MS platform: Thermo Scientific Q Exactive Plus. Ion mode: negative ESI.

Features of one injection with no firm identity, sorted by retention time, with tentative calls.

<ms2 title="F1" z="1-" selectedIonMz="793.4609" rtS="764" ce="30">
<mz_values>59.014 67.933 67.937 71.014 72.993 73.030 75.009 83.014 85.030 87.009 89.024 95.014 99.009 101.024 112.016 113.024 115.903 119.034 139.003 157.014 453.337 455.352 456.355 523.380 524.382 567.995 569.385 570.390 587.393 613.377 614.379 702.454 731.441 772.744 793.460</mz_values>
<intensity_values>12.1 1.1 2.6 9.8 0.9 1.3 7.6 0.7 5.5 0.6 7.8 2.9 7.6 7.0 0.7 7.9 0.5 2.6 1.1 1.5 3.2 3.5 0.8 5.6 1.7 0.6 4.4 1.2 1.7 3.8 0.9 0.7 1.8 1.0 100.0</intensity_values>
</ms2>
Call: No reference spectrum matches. Formula: undetermined.

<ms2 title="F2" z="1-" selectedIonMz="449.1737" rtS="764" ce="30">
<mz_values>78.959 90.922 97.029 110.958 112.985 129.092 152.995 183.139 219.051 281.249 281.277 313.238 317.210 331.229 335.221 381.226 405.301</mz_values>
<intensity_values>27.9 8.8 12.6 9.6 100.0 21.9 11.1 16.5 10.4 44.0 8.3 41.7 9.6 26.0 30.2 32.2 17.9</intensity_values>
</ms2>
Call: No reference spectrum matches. Formula: undetermined.

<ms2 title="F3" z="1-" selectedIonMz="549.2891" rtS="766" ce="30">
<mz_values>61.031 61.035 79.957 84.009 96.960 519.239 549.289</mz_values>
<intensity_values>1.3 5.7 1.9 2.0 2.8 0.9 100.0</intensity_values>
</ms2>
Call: Ion formula probably C30H45O7S-.

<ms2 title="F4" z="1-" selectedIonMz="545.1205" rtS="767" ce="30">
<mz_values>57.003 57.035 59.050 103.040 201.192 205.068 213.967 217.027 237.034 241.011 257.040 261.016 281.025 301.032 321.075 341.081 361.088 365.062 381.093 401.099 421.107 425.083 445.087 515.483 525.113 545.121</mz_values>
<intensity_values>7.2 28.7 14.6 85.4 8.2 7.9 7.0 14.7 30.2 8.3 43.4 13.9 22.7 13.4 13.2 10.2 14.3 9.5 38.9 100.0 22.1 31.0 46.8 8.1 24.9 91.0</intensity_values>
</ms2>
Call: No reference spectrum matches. Formula: undetermined. Neutral losses: HF to 525.113.

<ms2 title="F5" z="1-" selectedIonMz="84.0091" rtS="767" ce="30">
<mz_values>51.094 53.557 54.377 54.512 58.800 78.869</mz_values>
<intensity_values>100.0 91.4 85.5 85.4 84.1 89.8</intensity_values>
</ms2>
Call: The ion is C3H2NO2-. A better scan would help confirm this. Much of the strong signal is not assigned to this ion.

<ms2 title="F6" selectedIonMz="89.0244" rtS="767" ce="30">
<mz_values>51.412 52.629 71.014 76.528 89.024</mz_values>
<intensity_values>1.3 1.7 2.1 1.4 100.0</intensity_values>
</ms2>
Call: The ion is C3H5O3-. A better scan would help confirm this.

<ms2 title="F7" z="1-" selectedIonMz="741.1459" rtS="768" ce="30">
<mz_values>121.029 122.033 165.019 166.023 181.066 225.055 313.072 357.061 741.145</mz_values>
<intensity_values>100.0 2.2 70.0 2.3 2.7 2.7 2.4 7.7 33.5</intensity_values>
<ion>"C7H5O2-" "" "C8H5O4-" "" "" "" "" "C18H13O8-" "precursor"</ion>
</ms2>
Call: Tentatively O=C(O)c1ccc(C(=O)OCCOC(=O)c2ccc(C(=O)OCCOC(=O)c3ccc(C(=O)OCCOC(=O)c4ccc(C(=O)O)cc4)cc3)cc2)cc1 (C38H30O16, [M-H]-). (p = 0.56).
Ranked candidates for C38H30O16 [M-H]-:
O=C(O)c1ccc(C(=O)OCCOC(=O)c2ccc(C(=O)OCCOC(=O)c3ccc(C(=O)OCCOC(=O)c4ccc(C(=O)O)cc4)cc3)cc2)cc1, p=56%
O=C(O)c1cccc(C(=O)OCCOC(=O)c2cccc(C(=O)OCCOC(=O)c3cccc(C(=O)OCCOC(=O)c4cccc(C(=O)O)c4)c3)c2)c1 (in silico), p=3%
none of these, p=41%

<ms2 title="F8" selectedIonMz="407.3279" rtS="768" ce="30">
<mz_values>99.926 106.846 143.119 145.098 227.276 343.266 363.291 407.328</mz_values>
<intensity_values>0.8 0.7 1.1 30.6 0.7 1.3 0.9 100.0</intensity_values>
<ion>"" "" "" "C6H13N2O2-" "" "" "" "precursor"</ion>
</ms2>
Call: Ion C24H43N2O3-, likely [M-H]- of C24H44N2O3; structure open. (p = 0.98)

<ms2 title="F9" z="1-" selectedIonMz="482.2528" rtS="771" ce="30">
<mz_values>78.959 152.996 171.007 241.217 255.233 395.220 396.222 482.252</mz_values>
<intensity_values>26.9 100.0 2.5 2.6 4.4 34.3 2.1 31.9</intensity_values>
<ion>"O3P-" "C3H6O5P-" "" "" "C16H31O2-" "C18H36O7P- loss of C3H5NO2" "" "precursor"</ion>
</ms2>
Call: Tentatively the lipid LPS 15:0 (C21H42NO9P, [M-H]-). (p = 0.54)

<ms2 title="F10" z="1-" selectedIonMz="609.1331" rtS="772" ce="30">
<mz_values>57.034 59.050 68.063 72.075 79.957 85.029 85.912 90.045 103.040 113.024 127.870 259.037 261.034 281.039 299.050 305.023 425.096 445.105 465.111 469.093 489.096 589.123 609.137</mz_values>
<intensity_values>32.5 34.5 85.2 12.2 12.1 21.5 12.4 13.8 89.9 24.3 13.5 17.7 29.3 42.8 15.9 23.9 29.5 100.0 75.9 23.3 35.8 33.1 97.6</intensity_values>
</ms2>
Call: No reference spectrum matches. Formula: undetermined.

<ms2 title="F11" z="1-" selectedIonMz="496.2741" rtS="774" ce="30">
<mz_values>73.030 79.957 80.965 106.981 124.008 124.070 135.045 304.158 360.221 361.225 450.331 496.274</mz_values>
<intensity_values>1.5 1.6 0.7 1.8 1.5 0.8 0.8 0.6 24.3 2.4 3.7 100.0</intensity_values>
<ion>"C3H5O2-" "" "" "C2H3O3S-" "C2H6NO3S-" "" "" "" "C18H34NO4S- loss of C8H8O2" "" "" "precursor"</ion>
</ms2>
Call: Ion formula probably C26H42NO6S-. (p = 0.63)

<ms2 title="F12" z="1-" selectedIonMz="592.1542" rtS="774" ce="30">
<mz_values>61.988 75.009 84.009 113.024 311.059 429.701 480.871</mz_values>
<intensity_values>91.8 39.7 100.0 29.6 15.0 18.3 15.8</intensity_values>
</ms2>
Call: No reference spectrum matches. Ranked ion formulas (unconfirmed): C23H30NO17- (81% of fragment height).

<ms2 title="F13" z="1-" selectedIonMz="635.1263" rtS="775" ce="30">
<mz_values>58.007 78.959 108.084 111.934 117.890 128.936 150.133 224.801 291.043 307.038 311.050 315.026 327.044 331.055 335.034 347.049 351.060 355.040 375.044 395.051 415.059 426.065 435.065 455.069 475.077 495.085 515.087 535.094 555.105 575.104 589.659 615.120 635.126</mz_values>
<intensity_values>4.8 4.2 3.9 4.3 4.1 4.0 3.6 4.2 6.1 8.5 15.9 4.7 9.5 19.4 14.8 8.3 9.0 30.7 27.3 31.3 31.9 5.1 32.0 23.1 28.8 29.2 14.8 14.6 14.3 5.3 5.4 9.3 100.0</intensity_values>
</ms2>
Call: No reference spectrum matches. Formula: undetermined. Neutral losses: HF to 615.120, C2H4O2 to 575.104.

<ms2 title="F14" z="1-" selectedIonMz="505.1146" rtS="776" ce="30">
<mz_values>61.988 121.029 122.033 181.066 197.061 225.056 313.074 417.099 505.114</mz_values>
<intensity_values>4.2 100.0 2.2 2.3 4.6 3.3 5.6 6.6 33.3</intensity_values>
<ion>"" "C7H5O2-" "" "" "C13H9O2-" "" "" "C24H17O7- loss of C3H4O3" "precursor"</ion>
</ms2>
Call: Ion formula probably C27H21O10-. (p = 0.66)

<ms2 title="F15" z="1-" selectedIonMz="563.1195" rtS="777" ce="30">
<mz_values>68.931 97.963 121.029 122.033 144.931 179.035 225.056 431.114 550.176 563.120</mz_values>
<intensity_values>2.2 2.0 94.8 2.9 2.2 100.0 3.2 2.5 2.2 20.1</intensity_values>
<ion>"" "" "C7H5O2-" "" "" "C9H7O4-" "" "" "" "precursor"</ion>
</ms2>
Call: Ion C29H23O12-, likely [M-H]- of C29H24O12; structure open. (p = 0.75)

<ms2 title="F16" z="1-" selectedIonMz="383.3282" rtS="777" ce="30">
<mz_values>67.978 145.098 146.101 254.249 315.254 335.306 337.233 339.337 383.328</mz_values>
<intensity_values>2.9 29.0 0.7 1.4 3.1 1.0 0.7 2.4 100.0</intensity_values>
<ion>"" "C6H13N2O2-" "" "C16H32NO- loss of C6H11NO2" "" "" "" "C21H43N2O- loss of CO2" "precursor"</ion>
</ms2>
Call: Tentatively 2-amino-6-(hexadecanoylamino)hexanoic acid, CCCCCCCCCCCCCCCC(=O)NCCCCC(N)C(=O)O or a related isomer (C22H44N2O3, [M-H]-). (p = 0.66).
Ranked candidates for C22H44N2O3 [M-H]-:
2-amino-6-(hexadecanoylamino)hexanoic acid, CCCCCCCCCCCCCCCC(=O)NCCCCC(N)C(=O)O, p=66%
Lys-C16:0, CCCCCCCCCCCCCCCC(=O)NC(CCCCN)C(=O)O, p=5%
none of these, p=29%
